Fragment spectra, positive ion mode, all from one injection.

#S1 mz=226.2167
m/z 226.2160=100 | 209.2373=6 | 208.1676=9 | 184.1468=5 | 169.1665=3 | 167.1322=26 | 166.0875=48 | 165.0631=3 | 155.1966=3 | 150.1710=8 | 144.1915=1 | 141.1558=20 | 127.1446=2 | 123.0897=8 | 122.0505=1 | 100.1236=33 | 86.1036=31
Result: Best ion formula, uncertain: C14H28NO+. This scan alone may not settle the call. Retention 31.9 min.

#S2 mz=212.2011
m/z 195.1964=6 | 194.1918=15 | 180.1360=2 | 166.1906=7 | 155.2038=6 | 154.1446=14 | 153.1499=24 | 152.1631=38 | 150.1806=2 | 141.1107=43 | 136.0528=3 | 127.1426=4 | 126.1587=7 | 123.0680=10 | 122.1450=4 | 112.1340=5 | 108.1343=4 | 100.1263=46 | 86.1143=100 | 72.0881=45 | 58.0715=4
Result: Best ion formula, uncertain: C13H26NO+. Much of the strong signal is not assigned to this ion. Retention 31.9 min.

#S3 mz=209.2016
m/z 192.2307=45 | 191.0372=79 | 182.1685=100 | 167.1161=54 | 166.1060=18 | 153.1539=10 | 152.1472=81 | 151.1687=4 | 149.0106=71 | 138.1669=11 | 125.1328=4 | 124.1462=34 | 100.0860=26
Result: Best ion formula, uncertain: C13H25N2+. This scan alone may not settle the call. Retention 32.0 min.

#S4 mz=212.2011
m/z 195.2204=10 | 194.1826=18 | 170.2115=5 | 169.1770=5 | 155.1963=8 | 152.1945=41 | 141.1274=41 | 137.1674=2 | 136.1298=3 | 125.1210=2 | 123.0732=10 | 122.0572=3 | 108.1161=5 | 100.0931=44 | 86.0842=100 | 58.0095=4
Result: Best ion formula, uncertain: C13H26NO+. This scan alone may not settle the call. Retention 32.3 min.

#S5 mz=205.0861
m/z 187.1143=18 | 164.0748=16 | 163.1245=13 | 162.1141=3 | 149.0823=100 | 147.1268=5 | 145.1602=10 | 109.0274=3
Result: Composition C12H13O3+; not identified further. This scan alone may not settle the call. Much of the strong signal is not assigned to this ion. Retention 32.3 min.

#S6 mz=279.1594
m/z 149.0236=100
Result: Ion C16H23O4+, likely [M+H]+ of C16H22O4; structure open. Likely class: Benzene and substituted derivatives. Retention 32.4 min.
Annotated peaks: 149.0236 C8H5O3+
Ranked candidates for C16H22O4 [M+H]+: 0.30 Dibutyl phthalate, CCCCOC(=O)c1ccccc1C(=O)OCCCC; 0.07 Octyl hydrogen phthalate, CCCCCCCCOC(=O)c1ccccc1C(=O)O; 0.06 Diisobutyl phthalate, CC(C)COC(=O)c1ccccc1C(=O)OCC(C)C; 0.57 other

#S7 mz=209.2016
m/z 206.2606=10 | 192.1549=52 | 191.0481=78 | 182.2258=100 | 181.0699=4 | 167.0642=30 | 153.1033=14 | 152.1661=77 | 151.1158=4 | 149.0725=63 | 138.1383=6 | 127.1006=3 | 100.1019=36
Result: Best ion formula, uncertain: C13H25N2+. This scan alone may not settle the call. Retention 32.4 min.

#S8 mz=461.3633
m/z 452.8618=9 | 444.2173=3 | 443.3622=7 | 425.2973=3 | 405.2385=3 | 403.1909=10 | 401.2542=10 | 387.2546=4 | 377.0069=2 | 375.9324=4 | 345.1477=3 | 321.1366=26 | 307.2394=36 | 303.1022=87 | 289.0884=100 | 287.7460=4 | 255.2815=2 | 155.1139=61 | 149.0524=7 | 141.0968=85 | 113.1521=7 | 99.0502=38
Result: Best ion formula, uncertain: C29H49O4+. This scan alone may not settle the call. Much of the strong signal is not assigned to this ion. Retention 32.7 min.

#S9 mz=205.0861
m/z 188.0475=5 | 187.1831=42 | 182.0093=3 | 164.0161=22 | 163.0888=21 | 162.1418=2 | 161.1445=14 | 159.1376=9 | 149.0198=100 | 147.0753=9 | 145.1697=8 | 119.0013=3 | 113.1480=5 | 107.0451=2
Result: Best ion formula, uncertain: C12H13O3+. This scan alone may not settle the call. Much of the strong signal is not assigned to this ion. Retention 32.9 min.

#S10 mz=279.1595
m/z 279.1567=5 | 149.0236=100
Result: Ion C16H23O4+, likely [M+H]+ of C16H22O4; structure open. Likely class: Benzene and substituted derivatives. Retention 33.1 min.
Annotated peaks: 279.1567 C16H23O4+ (precursor); 149.0236 C8H5O3+
Ranked candidates for C16H22O4 [M+H]+: 0.30 Dibutyl phthalate, CCCCOC(=O)c1ccccc1C(=O)OCCCC; 0.07 Octyl hydrogen phthalate, CCCCCCCCOC(=O)c1ccccc1C(=O)O; 0.06 Diisobutyl phthalate, CC(C)COC(=O)c1ccccc1C(=O)OCC(C)C; 0.57 other

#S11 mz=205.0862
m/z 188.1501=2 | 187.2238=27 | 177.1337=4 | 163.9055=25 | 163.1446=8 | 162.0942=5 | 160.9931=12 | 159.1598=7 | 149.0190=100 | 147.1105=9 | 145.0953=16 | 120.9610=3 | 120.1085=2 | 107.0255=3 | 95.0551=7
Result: Composition C12H13O3+; not identified further. This scan alone may not settle the call. Much of the strong signal is not assigned to this ion. Retention 33.3 min.

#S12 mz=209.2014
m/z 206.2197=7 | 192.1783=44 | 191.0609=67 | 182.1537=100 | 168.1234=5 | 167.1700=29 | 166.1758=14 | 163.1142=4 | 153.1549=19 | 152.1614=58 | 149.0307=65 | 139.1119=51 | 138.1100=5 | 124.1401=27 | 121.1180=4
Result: Best ion formula, uncertain: C13H25N2+. This scan alone may not settle the call. Retention 33.4 min.

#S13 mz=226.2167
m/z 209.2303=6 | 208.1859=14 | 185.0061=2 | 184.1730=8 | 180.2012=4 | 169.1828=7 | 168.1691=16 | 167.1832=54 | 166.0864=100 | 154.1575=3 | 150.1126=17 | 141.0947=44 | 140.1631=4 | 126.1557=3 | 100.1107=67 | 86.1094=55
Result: Best ion formula, uncertain: C14H28NO+. Retention 33.4 min.

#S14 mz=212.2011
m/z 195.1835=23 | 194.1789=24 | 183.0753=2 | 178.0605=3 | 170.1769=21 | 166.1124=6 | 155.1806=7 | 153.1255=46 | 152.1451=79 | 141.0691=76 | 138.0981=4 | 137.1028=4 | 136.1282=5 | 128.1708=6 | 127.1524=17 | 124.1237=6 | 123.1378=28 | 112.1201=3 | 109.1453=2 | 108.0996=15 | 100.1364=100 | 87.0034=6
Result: Best ion formula, uncertain: C13H26NO+. Retention 33.6 min.

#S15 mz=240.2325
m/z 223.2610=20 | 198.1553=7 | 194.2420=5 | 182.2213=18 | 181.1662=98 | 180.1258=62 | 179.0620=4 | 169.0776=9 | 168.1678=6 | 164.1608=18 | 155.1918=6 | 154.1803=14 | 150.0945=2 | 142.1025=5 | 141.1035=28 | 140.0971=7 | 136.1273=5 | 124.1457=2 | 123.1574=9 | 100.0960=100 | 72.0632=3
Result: Best ion formula, uncertain: C15H30NO+. This scan alone may not settle the call. Retention 33.7 min.

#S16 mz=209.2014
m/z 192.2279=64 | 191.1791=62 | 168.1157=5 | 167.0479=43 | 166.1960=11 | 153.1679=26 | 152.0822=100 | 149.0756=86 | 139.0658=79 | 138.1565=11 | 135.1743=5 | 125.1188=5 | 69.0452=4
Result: Likely siloxane background ion. This scan alone may not settle the call. Retention 33.9 min.

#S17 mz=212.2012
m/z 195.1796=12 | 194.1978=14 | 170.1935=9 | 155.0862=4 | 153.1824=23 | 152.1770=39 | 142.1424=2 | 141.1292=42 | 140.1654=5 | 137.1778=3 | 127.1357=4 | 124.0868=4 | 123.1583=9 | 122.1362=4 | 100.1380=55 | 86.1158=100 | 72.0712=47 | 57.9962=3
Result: Best ion formula, uncertain: C13H26NO+. This scan alone may not settle the call. Much of the strong signal is not assigned to this ion. Retention 34.0 min.

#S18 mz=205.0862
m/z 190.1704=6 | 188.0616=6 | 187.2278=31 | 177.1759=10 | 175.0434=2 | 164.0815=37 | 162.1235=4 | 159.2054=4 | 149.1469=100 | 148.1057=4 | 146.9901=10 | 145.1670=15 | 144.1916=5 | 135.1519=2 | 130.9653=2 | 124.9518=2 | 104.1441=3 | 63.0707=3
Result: Best ion formula, uncertain: C12H13O3+. This scan alone may not settle the call. Much of the strong signal is not assigned to this ion. Retention 34.0 min.

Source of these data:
Acquired on: LTQ Velos ETD
Study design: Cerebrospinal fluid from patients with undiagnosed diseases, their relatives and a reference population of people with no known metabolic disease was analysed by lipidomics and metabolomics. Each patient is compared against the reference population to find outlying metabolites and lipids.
Run type: pooled QC
Method: LC-MS/MS lipidomics, positive mode
Title: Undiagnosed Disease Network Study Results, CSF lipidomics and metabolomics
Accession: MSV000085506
